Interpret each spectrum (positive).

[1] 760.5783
s, >30% at m/z 89.0594 [C4H9O2+]; 133.0858 [C6H13O3+].
m, 10-30% at m/z 87.0438 [C4H7O2+]; 103.0388 [C4H7O3+]; 177.1123 [C8H17O4+]; 547.3337.
w, <10% at m/z 131.0702 [C6H11O3+]; 175.0964 [C8H15O4+]; 221.1385 [C10H21O5+]; 561.3124.
Call: C38H82NO13+; most likely C38H78O13 as [M+NH4]+. No structure assigned. Likely class: Organooxygen compounds. RT = 11.0 min.
Chance of each structure for C38H78O13 [M+NH4]+: CCCCCCCCCCCCCCOCCOCCOCCOCCOCCOCCOCCOCCOCCOCCOCCOCCO (36%); CCCCCCCCCCCCC(C)OCCOCCOCCOCCOCCOCCOCCOCCOCCOCCOCCOCCO (in silico) (3%); not listed (61%)

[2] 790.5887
s, >30% at m/z 89.0595 [C4H9O2+]; 133.0859 [C6H13O3+]; 591.3587 [C26H55O14+ loss of C13H29N].
m, 10-30% at m/z 87.0439 [C4H7O2+]; 177.1122 [C8H17O4+]; 790.5887 [C39H84NO14+ (precursor)].
w, <10% at m/z 131.0704 [C6H11O3+]; 175.0963; 221.1385 [C10H21O5+]; 283.1752.
Call: C39H84NO14+; most likely C39H80O14 as [M+NH4]+. No structure assigned. Likely class: Organooxygen compounds. RT = 10.9 min.
Chance of each structure for C39H80O14 [M+NH4]+: CCCCCCCCCCCCCOCCOCCOCCOCCOCCOCCOCCOCCOCCOCCOCCOCCOCCO (30%); CCCCCCCCCCCC(C)OCCOCCOCCOCCOCCOCCOCCOCCOCCOCCOCCOCCOCCO (in silico) (4%); CC(C)CCCCCCCCCCOCCOCCOCCOCCOCCOCCOCCOCCOCCOCCOCCOCCOCCO (4%); not listed (62%)

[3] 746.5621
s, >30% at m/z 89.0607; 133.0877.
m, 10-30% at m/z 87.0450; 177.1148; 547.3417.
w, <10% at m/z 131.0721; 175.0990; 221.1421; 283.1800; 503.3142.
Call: Tentative composition C37H80NO13+. RT = 10.9 min

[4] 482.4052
s, >30% at m/z 89.0595; 133.0858; 283.1749 [C12H27O7+ loss of C13H29N].
m, 10-30% at m/z 177.1121.
w, <10% at m/z 87.0439; 195.1225 [C8H19O5+]; 239.1487 [C10H23O6+].
Call: C25H56NO7+; most likely C25H52O7 as [M+NH4]+. No structure assigned. RT = 11.0 min.
Chance of each structure for C25H52O7 [M+NH4]+: CCCCCCCCCCCCCOCCOCCOCCOCCOCCOCCO (27%); CCCCCCCCCCCC(C)OCCOCCOCCOCCOCCOCCO (in silico) (8%); not listed (65%)

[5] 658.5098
s, >30% at m/z 89.0594 [C4H9O2+]; 133.0857 [C6H13O3+].
m, 10-30% at m/z 177.1122 [C8H17O4+]; 459.2798 [C20H43O11+ loss of C13H29N].
w, <10% at m/z 87.0438 [C4H7O2+]; 131.0701; 221.1385; 283.1757; 415.2536; 658.5085 [C33H72NO11+ (precursor)].
Call: C33H72NO11+; most likely C33H68O11 as [M+NH4]+. No structure assigned. Likely class: Organooxygen compounds. RT = 10.9 min.
Chance of each structure for C33H68O11 [M+NH4]+: C13-Alcohol-10-ethoxylate, CCCCCCCCCCCCCOCCOCCOCCOCCOCCOCCOCCOCCOCCOCCO (23%); CCCCCCCCCCCC(C)OCCOCCOCCOCCOCCOCCOCCOCCOCCOCCO (20%); CC(C)CCCCCCCCCCOCCOCCOCCOCCOCCOCCOCCOCCOCCOCCO (5%); not listed (52%)

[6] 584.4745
s, >30% at m/z 89.0592 [C4H9O2+]; 133.0854 [C6H13O3+].
m, 10-30% at m/z 90.0626; 134.0889; 177.1118 [C8H17O4+]; 371.2271 [C16H35O9+]; 372.2307.
w, <10% at m/z 87.0436 [C4H7O2+]; 103.0386; 178.1153.
Call: Tentatively CCCCCCCCCCCCCCOCCOCCOCCOCCOCCOCCOCCOCCO or a related isomer (C30H62O9, [M+NH4]+). Likely class: Organooxygen compounds. RT = 11.0 min.
Chance of each structure for C30H62O9 [M+NH4]+: CCCCCCCCCCCCCCOCCOCCOCCOCCOCCOCCOCCOCCO (59%); not listed (41%)

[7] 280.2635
s, >30% at m/z 67.0542 [C5H7+]; 69.0698 [C5H9+]; 81.0698 [C6H9+ loss of C12H25NO]; 83.0855 [C6H11+ loss of C12H23NO]; 95.0855 [C7H11+ loss of C11H23NO]; 97.1012 [C7H13+ loss of C11H21NO]; 109.1012 [C8H13+ loss of C10H21NO].
m, 10-30% at m/z 57.0699 [C4H9+]; 93.0699 [C7H9+ loss of C11H25NO]; 123.1169 [C9H15+ loss of C9H19NO].
Call: The ion is C18H34NO+. Likely class: Fatty Acyls. RT = 10.9 min

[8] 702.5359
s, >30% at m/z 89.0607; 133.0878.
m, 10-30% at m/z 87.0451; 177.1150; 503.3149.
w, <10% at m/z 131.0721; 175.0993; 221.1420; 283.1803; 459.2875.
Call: Tentative composition C35H76NO12+. RT = 10.9 min

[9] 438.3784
s, >30% at m/z 89.0593; 133.0856; 239.1489 [C10H23O6+ loss of C13H29N].
w, <10% at m/z 71.0851; 87.0436; 103.0385 [C4H7O3+]; 151.0961 [C6H15O4+]; 177.1119; 183.1743; 195.1223 [C8H19O5+].
Call: C23H52NO6+; most likely C23H48O6 as [M+NH4]+. No structure assigned. Likely class: Organooxygen compounds. RT = 10.9 min.
Chance of each structure for C23H48O6 [M+NH4]+: 2-[2-[2-[2-(2-tridecoxyethoxy)ethoxy]ethoxy]ethoxy]ethanol, CCCCCCCCCCCCCOCCOCCOCCOCCOCCO (13%); CCCCCCCCCCCC(C)OCCOCCOCCOCCOCCO (in silico) (8%); CCCCCCCC(CCCCC)OCCOCCOCCOCCOCCO (3%); not listed (76%)

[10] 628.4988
s, >30% at m/z 89.0594 [C4H9O2+]; 133.0858 [C6H13O3+].
m, 10-30% at m/z 90.0628; 134.0892; 177.1122 [C8H17O4+]; 415.2544 [C18H39O10+]; 416.2583.
w, <10% at m/z 87.0437 [C4H7O2+]; 178.1151; 221.1397.
Call: C32H70NO10+; most likely C32H66O10 as [M+NH4]+. No structure assigned. RT = 10.9 min.
Chance of each structure for C32H66O10 [M+NH4]+: CCCCCCCCCCCCCCOCCOCCOCCOCCOCCOCCOCCOCCOCCO (15%); CCCCCCCCCCCCC(C)OCCOCCOCCOCCOCCOCCOCCOCCOCCO (in silico) (4%); not listed (81%)

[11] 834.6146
s, >30% at m/z 89.0594 [C4H9O2+]; 133.0856 [C6H13O3+]; 635.3839 [C28H59O15+ loss of C13H29N].
m, 10-30% at m/z 177.1121 [C8H17O4+]; 834.6126 [C41H88NO15+ (precursor)].
w, <10% at m/z 131.0700 [C6H11O3+]; 175.0965 [C8H15O4+]; 221.1384 [C10H21O5+]; 265.1646; 309.1913 [C14H29O7+].
Call: C41H88NO15+; most likely C41H84O15 as [M+NH4]+. No structure assigned. Likely class: Organooxygen compounds. This scan alone may not settle the call. RT = 10.9 min.
Chance of each structure for C41H84O15 [M+NH4]+: CCCCCCCCCCCCCOCCOCCOCCOCCOCCOCCOCCOCCOCCOCCOCCOCCOCCOCCO (35%); CC(C)CCCCCCCCCCOCCOCCOCCOCCOCCOCCOCCOCCOCCOCCOCCOCCOCCOCCO (3%); not listed (62%)

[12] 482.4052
s, >30% at m/z 89.0595; 133.0857; 283.1750 [C12H27O7+ loss of C13H29N].
m, 10-30% at m/z 177.1121.
w, <10% at m/z 87.0438; 103.0388; 195.1225 [C8H19O5+]; 239.1488 [C10H23O6+].
Call: C25H56NO7+; most likely C25H52O7 as [M+NH4]+. No structure assigned. Likely class: Organooxygen compounds. RT = 10.9 min.
Chance of each structure for C25H52O7 [M+NH4]+: CCCCCCCCCCCCCOCCOCCOCCOCCOCCOCCO (27%); CCCCCCCCCCCC(C)OCCOCCOCCOCCOCCOCCO (in silico) (8%); not listed (65%)

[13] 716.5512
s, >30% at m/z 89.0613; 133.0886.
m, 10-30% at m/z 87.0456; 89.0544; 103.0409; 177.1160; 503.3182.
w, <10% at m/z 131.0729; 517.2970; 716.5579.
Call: Tentative composition C36H78NO12+. This scan alone may not settle the call. Much of the strong signal is not assigned to this ion. RT = 10.9 min

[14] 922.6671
s, >30% at m/z 133.0857 [C6H13O3+].
m, 10-30% at m/z 177.1121 [C8H17O4+]; 355.0707 [C8H19O15+]; 723.4372 [C32H67O17+ loss of C13H29N]; 922.6650 [C45H96NO17+ (precursor)].
w, <10% at m/z 131.0705 [C6H11O3+]; 175.0963 [C8H15O4+]; 221.1379 [C10H21O5+]; 285.0110; 353.2190.
Call: Tentative composition C45H96NO17+. This spectrum alone may not be enough to confirm it. RT = 10.9 min.
Chance of each structure for C45H92O17 [M+NH4]+: CCCCCCCCCCCCCOCCOCCOCCOCCOCCOCCOCCOCCOCCOCCOCCOCCOCCOCCOCCOCCO (15%); CC(C)CCCCCCCCCCOCCOCCOCCOCCOCCOCCOCCOCCOCCOCCOCCOCCOCCOCCOCCOCCO (4%); not listed (81%)

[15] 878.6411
s, >30% at m/z 133.0857 [C6H13O3+].
m, 10-30% at m/z 134.0891; 177.1122 [C8H17O4+]; 679.4109 [C30H63O16+ loss of C13H29N]; 680.4150.
w, <10% at m/z 117.0907; 131.0702 [C6H11O3+]; 175.0967 [C8H15O4+]; 178.1157; 221.1386 [C10H21O5+].
Call: Tentative composition C43H92NO16+. RT = 11.0 min.
Chance of each structure for C43H88O16 [M+NH4]+: CCCCCCCCCCCCCOCCOCCOCCOCCOCCOCCOCCOCCOCCOCCOCCOCCOCCOCCOCCO (32%); not listed (68%)

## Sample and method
Sample origin: Amycolatopsis japonicum
Acquired on: Orbitrap ID-X
Preparation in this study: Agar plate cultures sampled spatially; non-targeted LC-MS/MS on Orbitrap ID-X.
Setting: agar plate
Title: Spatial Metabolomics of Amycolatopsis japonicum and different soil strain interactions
